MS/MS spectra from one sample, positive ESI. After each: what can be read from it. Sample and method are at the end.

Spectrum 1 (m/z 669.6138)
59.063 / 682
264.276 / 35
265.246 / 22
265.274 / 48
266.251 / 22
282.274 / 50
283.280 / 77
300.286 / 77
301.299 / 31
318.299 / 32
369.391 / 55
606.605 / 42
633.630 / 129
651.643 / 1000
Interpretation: Tentative composition C40H81N2O5+. Another ion of the same compound would help confirm this. RT = 524 s

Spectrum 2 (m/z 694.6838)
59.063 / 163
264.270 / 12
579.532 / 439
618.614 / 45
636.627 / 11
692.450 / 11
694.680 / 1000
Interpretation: Reads as inorganic or metal-containing ion. Estimated probability 0.80. RT = 524 s

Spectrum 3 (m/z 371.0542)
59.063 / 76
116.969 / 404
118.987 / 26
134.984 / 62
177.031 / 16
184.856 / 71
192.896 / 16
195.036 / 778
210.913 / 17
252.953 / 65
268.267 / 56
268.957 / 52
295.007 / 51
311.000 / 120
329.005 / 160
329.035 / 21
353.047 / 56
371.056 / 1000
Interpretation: Reads as metal adduct ion. This scan alone may not settle the call. Estimated probability 0.75. RT = 526 s

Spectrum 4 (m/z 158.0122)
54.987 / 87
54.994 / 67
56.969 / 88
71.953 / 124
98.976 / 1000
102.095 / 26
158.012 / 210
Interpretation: Reads as inorganic or metal-containing ion. Estimated probability 0.80. RT = 528 s

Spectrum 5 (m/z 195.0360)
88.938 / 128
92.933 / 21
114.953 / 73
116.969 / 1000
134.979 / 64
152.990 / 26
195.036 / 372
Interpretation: Reads as inorganic or metal-containing ion. Estimated probability 0.80. RT = 528 s

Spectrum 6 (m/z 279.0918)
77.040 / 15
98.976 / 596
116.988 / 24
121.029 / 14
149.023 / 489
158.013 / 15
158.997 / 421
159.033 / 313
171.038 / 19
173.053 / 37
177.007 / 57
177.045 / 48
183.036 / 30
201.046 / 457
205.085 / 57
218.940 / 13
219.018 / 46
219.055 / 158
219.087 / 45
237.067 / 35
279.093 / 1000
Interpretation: Ion formula C18H16OP+; adduct and structure open. Much of the strong signal is not assigned to this ion. RT = 528 s

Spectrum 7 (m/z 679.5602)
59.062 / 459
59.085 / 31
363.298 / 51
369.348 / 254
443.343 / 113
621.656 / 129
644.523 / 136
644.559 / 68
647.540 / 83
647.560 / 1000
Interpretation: Tentative composition C45H75O4+. This scan alone may not settle the call. RT = 531 s

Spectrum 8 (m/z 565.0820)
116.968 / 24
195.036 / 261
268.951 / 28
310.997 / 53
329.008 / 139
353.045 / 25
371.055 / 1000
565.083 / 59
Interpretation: Tentative formulas, best first: C27H22N2O8PS+ 0.13. RT = 533 s

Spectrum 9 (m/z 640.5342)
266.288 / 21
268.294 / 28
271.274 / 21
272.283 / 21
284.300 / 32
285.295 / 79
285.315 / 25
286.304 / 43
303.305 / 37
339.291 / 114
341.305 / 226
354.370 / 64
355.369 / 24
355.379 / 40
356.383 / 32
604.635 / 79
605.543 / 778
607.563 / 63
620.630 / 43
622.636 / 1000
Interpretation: Reads as inorganic or metal-containing ion. This scan alone may not settle the call. Estimated probability 0.78. RT = 534 s

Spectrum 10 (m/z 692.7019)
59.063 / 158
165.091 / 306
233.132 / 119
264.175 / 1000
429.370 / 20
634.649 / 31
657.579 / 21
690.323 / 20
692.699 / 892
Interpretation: Tentative formulas, best first: C44H90N3O2+ 0.10. RT = 547 s

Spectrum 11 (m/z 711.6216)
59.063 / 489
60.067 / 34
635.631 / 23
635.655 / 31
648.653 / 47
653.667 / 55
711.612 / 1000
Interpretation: Tentative composition C42H83N2O6+. Another ion of the same compound would help confirm this. RT = 548 s

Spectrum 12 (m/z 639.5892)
195.034 / 162
340.291 / 71
340.313 / 57
341.294 / 43
341.308 / 92 [C21H41O3+]
369.349 / 29
445.390 / 32
581.332 / 92
604.551 / 47
621.585 / 1000 [C40H77O4+]
622.305 / 153
Interpretation: Tentative composition C40H79O5+. RT = 549 s

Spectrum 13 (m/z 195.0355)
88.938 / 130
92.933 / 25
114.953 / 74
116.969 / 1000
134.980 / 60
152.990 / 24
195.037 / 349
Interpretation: Reads as inorganic or metal-containing ion. Estimated probability 0.80. RT = 551 s

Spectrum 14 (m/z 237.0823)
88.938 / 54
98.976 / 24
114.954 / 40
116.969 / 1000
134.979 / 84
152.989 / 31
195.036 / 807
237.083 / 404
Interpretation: Reads as calcium adduct ion (CaC8H21O3S+). Estimated probability 0.93. RT = 552 s

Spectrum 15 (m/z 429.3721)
59.063 / 16
83.088 / 6
114.957 / 9
116.966 / 10
119.089 / 30
133.097 / 9
149.095 / 39
151.078 / 8
163.113 / 64 [C11H15O+]
165.091 / 249 [C10H13O2+]
173.131 / 11
175.112 / 22 [C12H15O+]
177.095 / 37
179.109 / 5
191.106 / 39 [C12H15O2+]
195.034 / 57
201.122 / 6
205.128 / 48
219.139 / 9
221.227 / 9
233.159 / 37
261.187 / 13 [C17H25O2+]
268.960 / 33
311.002 / 18
317.237 / 7
324.928 / 22
329.015 / 15
344.135 / 8
353.052 / 17
371.054 / 111
371.108 / 12
373.299 / 24
383.329 / 90 [C27H43O+]
383.362 / 32
411.363 / 25 [C29H47O+]
429.373 / 1000 [precursor]
Interpretation: Likely formula C29H48O2 ([M+H]+, ion C29H49O2+). This scan alone may not settle the call. Estimated probability 0.77. RT = 554 s.
Candidates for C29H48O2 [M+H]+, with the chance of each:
  Cc1c(C)c2c(c(C)c1O)CCC(C)(C=CCC(C)CCCC(C)CCCC(C)C)O2: 0.23
  C=C(C)C(CCC(C)CCCC(C)C)CCC1(C)CCc2c(C)c(O)c(C)c(C)c2O1: 0.03
  not listed: 0.74

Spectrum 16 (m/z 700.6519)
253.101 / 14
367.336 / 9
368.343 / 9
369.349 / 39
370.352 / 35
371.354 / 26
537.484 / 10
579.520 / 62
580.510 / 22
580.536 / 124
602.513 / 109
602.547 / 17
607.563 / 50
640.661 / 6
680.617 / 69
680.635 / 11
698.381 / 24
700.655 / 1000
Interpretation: Tentative composition C44H87NNaO3+. Another ion of the same compound would help confirm this. RT = 555 s

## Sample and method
Sample origin: Homo sapiens
Sample: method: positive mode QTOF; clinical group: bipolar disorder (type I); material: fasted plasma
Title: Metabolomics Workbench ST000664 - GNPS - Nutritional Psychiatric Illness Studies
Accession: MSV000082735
